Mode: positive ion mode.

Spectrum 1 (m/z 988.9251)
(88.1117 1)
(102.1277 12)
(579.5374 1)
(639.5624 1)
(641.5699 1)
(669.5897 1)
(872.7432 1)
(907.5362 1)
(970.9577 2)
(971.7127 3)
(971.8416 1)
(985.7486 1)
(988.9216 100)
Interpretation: Small ions: 102.1277 C6H16N+, 88.1117 C5H14N+. Eluted at 654 s.

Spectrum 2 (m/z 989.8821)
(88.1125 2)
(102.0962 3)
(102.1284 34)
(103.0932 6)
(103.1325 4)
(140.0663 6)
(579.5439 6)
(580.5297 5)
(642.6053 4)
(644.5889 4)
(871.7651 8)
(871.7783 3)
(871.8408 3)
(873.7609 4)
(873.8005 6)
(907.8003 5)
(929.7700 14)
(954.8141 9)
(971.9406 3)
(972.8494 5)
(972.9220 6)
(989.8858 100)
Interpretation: Small ions: 102.1284 C6H16N+, 88.1125 C5H14N+. Eluted at 654 s.

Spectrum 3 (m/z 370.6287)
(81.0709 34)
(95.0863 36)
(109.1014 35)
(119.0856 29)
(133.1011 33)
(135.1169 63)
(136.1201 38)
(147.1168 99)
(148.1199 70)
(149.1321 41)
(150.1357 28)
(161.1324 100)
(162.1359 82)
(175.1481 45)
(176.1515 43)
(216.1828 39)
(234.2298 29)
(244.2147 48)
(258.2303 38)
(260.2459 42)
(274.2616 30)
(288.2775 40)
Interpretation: Small ions: 161.1324 C12H17+, 149.1321 C11H17+, 147.1168 C11H15+, 135.1169 C10H15+, 133.1011 C10H13+, 119.0856 C9H11+, 109.1014 C8H13+, 95.0863 C7H11+. Eluted at 657 s.

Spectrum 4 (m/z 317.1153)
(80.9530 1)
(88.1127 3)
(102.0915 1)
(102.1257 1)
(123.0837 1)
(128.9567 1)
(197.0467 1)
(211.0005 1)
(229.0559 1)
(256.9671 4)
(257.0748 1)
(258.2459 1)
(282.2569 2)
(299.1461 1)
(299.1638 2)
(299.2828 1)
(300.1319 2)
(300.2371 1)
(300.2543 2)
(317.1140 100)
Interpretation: Small ions: 102.0915 C5H12NO+, 88.1127 C5H14N+. Eluted at 685 s.

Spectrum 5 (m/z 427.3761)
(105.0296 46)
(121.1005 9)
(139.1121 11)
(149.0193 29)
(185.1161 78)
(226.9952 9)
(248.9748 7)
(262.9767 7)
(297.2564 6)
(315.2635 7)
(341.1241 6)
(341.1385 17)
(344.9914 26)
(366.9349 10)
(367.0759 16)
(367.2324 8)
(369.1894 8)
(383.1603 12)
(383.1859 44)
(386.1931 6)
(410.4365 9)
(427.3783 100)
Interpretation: Ion C26H51O4+, likely [M+H]+ of C26H50O4; structure open. Eluted at 703 s.

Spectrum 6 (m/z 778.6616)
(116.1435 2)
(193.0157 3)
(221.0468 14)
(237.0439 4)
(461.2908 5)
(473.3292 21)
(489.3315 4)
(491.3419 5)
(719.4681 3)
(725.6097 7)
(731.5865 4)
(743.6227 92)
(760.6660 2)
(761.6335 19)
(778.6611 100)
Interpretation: Neutral losses: NH3 to 761.6335, H2O + NH3 to 743.6227. Eluted at 731 s.

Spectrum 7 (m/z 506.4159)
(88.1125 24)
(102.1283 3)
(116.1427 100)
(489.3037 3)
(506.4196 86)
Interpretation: Small ions: 116.1427 C7H18N+, 88.1125 C5H14N+. Eluted at 742 s.

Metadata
Method: positive mode QTOF
Run type: pooled QC
Dataset: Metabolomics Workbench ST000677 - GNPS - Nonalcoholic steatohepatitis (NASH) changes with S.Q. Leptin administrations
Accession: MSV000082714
